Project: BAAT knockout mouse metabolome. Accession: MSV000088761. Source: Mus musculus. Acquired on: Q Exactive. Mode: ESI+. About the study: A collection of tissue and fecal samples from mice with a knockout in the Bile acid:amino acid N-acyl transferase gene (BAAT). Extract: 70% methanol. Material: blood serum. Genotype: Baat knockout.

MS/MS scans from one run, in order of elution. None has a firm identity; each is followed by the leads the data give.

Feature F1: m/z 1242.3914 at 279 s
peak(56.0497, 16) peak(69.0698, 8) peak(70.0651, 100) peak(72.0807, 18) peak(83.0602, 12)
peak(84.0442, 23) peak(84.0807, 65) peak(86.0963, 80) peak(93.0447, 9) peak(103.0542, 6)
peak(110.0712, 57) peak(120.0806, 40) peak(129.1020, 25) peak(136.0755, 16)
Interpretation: Small ions: 86.0963 C5H12N+, 84.0807 C5H10N+, 70.0651 C4H8N+. Commonly read as 86.0963 (leucine or isoleucine immonium), 84.0807 (lysine or pipecolate immonium), 70.0651 (proline immonium), though other structures fit. No confident formula. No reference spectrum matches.

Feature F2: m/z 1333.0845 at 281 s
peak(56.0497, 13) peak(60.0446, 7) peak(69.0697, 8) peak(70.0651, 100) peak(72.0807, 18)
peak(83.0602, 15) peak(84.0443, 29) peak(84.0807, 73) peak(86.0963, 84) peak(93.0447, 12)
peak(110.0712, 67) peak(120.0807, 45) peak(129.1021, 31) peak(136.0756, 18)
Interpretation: Small ions: 86.0963 C5H12N+, 84.0807 C5H10N+, 70.0651 C4H8N+. Commonly read as 86.0963 (leucine or isoleucine immonium), 84.0807 (lysine or pipecolate immonium), 70.0651 (proline immonium), though other structures fit. No confident formula. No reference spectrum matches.

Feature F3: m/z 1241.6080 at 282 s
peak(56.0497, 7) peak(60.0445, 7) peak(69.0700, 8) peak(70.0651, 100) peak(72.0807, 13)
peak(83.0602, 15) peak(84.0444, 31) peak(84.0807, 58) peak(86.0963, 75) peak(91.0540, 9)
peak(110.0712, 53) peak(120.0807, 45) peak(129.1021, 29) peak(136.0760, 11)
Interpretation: Best ion formula, uncertain: C63H81N14O13+. (p = 0.80)

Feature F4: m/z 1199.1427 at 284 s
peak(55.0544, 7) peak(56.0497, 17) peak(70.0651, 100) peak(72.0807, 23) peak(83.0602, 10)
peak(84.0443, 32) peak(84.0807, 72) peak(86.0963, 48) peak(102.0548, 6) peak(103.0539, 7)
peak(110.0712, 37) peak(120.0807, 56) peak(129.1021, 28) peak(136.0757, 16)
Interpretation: Small ions: 120.0807 C8H10N+, 84.0807 C5H10N+, 70.0651 C4H8N+. Commonly read as 120.0807 (phenylalanine immonium), 84.0807 (lysine or pipecolate immonium), 70.0651 (proline immonium), though other structures fit. No confident formula. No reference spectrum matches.

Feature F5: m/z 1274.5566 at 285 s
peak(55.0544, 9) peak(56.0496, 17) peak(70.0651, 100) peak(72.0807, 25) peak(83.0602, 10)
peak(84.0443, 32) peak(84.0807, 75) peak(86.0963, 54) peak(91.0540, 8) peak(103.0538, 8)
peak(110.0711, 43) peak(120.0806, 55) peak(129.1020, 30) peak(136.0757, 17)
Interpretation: Small ions: 120.0806 C8H10N+, 84.0807 C5H10N+, 70.0651 C4H8N+. Commonly read as 120.0806 (phenylalanine immonium), 84.0807 (lysine or pipecolate immonium), 70.0651 (proline immonium), though other structures fit. No confident formula. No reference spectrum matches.

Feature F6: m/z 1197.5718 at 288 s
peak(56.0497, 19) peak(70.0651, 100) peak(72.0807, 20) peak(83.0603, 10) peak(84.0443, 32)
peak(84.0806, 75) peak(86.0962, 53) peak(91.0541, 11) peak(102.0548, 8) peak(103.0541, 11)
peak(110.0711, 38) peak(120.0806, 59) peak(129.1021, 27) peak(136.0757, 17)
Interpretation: Small ions: 120.0806 C8H10N+, 84.0806 C5H10N+, 70.0651 C4H8N+. Commonly read as 120.0806 (phenylalanine immonium), 84.0806 (lysine or pipecolate immonium), 70.0651 (proline immonium), though other structures fit. No confident formula. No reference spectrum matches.

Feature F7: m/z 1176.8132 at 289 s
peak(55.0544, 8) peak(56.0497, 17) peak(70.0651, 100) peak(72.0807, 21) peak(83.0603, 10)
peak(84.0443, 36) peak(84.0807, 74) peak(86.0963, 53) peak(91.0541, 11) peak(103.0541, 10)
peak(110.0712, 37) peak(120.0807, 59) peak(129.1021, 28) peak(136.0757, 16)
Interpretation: Small ions: 120.0807 C8H10N+, 84.0807 C5H10N+, 70.0651 C4H8N+. Commonly read as 120.0807 (phenylalanine immonium), 84.0807 (lysine or pipecolate immonium), 70.0651 (proline immonium), though other structures fit. No confident formula. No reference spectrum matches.

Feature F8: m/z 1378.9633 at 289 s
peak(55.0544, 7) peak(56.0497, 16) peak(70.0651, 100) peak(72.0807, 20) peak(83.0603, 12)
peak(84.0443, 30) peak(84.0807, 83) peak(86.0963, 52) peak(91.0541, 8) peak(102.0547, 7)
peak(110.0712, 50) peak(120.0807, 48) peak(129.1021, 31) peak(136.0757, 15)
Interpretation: Small ions: 86.0963 C5H12N+, 84.0807 C5H10N+, 70.0651 C4H8N+. Commonly read as 86.0963 (leucine or isoleucine immonium), 84.0807 (lysine or pipecolate immonium), 70.0651 (proline immonium), though other structures fit. No confident formula. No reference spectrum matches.

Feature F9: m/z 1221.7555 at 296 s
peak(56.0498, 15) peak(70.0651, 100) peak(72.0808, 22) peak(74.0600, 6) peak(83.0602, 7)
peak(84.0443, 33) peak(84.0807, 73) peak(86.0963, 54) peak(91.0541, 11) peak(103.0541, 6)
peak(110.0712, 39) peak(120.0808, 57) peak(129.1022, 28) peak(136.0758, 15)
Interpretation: Small ions: 120.0808 C8H10N+, 84.0807 C5H10N+, 70.0651 C4H8N+. Commonly read as 120.0808 (phenylalanine immonium), 84.0807 (lysine or pipecolate immonium), 70.0651 (proline immonium), though other structures fit. No confident formula. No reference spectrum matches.

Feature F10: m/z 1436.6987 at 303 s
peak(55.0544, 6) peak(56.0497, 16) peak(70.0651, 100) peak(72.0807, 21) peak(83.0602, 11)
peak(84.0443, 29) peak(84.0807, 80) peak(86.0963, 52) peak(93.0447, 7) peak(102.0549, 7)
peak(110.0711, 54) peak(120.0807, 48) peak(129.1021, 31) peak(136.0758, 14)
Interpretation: Small ions: 110.0711 C5H8N3+, 84.0807 C5H10N+, 70.0651 C4H8N+. Commonly read as 110.0711 (histidine immonium), 84.0807 (lysine or pipecolate immonium), 70.0651 (proline immonium), though other structures fit. No confident formula. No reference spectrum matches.

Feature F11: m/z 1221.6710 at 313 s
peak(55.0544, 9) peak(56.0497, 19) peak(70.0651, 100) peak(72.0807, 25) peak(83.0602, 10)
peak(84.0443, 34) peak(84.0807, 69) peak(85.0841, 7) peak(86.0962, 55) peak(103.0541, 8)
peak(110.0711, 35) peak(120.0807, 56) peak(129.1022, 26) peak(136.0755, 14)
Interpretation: Small ions: 120.0807 C8H10N+, 84.0807 C5H10N+, 70.0651 C4H8N+. Commonly read as 120.0807 (phenylalanine immonium), 84.0807 (lysine or pipecolate immonium), 70.0651 (proline immonium), though other structures fit. No confident formula. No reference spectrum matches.

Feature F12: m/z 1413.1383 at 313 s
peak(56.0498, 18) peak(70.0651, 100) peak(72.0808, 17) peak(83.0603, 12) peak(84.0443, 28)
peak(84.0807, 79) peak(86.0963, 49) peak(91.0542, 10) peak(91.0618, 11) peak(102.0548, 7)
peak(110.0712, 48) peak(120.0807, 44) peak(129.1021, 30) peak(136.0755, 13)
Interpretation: Small ions: 86.0963 C5H12N+, 84.0807 C5H10N+, 70.0651 C4H8N+. Commonly read as 86.0963 (leucine or isoleucine immonium), 84.0807 (lysine or pipecolate immonium), 70.0651 (proline immonium), though other structures fit. No confident formula. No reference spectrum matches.

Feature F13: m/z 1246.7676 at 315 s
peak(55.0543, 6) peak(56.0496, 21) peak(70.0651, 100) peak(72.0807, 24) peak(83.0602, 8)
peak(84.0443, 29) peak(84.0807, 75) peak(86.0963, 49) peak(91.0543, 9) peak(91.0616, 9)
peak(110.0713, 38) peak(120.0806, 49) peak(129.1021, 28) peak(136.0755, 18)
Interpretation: Small ions: 120.0806 C8H10N+, 84.0807 C5H10N+, 70.0651 C4H8N+. Commonly read as 120.0806 (phenylalanine immonium), 84.0807 (lysine or pipecolate immonium), 70.0651 (proline immonium), though other structures fit. No confident formula. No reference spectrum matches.

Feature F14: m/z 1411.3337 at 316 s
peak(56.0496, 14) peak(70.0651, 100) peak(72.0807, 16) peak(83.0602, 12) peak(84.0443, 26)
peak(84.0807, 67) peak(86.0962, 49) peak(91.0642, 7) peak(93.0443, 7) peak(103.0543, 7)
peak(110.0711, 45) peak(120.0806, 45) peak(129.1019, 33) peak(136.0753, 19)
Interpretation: Small ions: 86.0962 C5H12N+, 84.0807 C5H10N+, 70.0651 C4H8N+. Commonly read as 86.0962 (leucine or isoleucine immonium), 84.0807 (lysine or pipecolate immonium), 70.0651 (proline immonium), though other structures fit. No confident formula. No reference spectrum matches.

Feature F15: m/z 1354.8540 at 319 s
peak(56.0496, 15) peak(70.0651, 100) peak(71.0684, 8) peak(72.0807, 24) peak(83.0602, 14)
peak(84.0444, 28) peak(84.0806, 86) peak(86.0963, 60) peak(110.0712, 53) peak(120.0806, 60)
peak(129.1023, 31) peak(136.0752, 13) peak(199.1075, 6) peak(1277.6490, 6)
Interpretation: Small ions: 120.0806 C8H10N+, 84.0806 C5H10N+, 70.0651 C4H8N+. Commonly read as 120.0806 (phenylalanine immonium), 84.0806 (lysine or pipecolate immonium), 70.0651 (proline immonium), though other structures fit. No confident formula. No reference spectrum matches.

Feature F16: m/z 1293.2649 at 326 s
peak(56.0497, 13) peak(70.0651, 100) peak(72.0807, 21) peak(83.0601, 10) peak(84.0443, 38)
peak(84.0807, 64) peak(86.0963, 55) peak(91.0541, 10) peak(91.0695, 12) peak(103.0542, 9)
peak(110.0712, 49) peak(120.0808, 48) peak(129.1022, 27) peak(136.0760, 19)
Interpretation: Small ions: 86.0963 C5H12N+, 84.0807 C5H10N+, 70.0651 C4H8N+. Commonly read as 86.0963 (leucine or isoleucine immonium), 84.0807 (lysine or pipecolate immonium), 70.0651 (proline immonium), though other structures fit. No confident formula. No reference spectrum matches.

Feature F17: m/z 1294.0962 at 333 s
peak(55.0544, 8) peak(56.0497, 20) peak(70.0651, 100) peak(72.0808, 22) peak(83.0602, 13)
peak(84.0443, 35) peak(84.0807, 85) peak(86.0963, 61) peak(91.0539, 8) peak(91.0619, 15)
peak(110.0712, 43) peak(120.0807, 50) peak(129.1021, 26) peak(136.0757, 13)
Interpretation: Small ions: 86.0963 C5H12N+, 84.0807 C5H10N+, 70.0651 C4H8N+. Commonly read as 86.0963 (leucine or isoleucine immonium), 84.0807 (lysine or pipecolate immonium), 70.0651 (proline immonium), though other structures fit. No confident formula. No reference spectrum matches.

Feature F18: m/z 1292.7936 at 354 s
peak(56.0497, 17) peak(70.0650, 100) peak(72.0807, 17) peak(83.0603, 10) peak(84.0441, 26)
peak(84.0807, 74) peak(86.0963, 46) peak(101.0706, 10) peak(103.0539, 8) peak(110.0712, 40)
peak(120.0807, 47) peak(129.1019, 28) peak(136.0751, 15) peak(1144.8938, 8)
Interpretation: Small ions: 120.0807 C8H10N+, 84.0807 C5H10N+, 70.0650 C4H8N+. Commonly read as 120.0807 (phenylalanine immonium), 84.0807 (lysine or pipecolate immonium), 70.0650 (proline immonium), though other structures fit. No confident formula. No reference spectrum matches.

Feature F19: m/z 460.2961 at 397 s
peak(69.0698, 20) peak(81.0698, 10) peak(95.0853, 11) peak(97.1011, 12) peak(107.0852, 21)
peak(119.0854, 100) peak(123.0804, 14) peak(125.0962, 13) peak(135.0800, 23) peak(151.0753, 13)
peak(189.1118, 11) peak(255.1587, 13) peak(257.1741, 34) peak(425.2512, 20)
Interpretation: Small ions: 135.0800 C9H11O+, 119.0854 C9H11+, 107.0852 C8H11+. No confident formula. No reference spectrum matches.

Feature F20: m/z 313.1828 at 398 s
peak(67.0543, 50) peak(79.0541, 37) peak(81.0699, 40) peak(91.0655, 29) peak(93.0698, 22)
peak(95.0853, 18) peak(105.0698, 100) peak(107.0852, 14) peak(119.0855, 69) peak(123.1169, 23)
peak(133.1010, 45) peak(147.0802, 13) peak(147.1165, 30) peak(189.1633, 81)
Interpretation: Small ions: 119.0855 C9H11+, 105.0698 C8H9+, 67.0543 C5H7+. Candidate ion formulas, none certain: C17H29O3S+ (score 0.83, explains 92%). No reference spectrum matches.

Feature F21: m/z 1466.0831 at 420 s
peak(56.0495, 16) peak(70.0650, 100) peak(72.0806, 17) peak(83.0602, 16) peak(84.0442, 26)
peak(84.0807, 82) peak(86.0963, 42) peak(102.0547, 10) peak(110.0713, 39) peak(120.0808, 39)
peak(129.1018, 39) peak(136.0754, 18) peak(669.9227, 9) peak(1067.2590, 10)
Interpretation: Small ions: 86.0963 C5H12N+, 84.0807 C5H10N+, 70.0650 C4H8N+. Commonly read as 86.0963 (leucine or isoleucine immonium), 84.0807 (lysine or pipecolate immonium), 70.0650 (proline immonium), though other structures fit. No confident formula. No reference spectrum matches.

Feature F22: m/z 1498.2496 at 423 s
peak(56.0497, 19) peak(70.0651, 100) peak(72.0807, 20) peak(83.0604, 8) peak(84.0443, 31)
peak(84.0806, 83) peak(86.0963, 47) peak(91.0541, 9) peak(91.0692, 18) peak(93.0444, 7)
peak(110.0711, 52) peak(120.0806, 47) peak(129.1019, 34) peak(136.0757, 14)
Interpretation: Small ions: 110.0711 C5H8N3+, 84.0806 C5H10N+, 70.0651 C4H8N+. Commonly read as 110.0711 (histidine immonium), 84.0806 (lysine or pipecolate immonium), 70.0651 (proline immonium), though other structures fit. No confident formula. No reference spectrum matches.

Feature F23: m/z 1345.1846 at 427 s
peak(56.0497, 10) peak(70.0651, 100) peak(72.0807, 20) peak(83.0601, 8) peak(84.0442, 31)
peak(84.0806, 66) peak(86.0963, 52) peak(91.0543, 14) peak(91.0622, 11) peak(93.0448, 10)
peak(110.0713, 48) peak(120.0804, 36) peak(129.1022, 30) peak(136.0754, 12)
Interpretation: Small ions: 86.0963 C5H12N+, 84.0806 C5H10N+, 70.0651 C4H8N+. Commonly read as 86.0963 (leucine or isoleucine immonium), 84.0806 (lysine or pipecolate immonium), 70.0651 (proline immonium), though other structures fit. No confident formula. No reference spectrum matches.
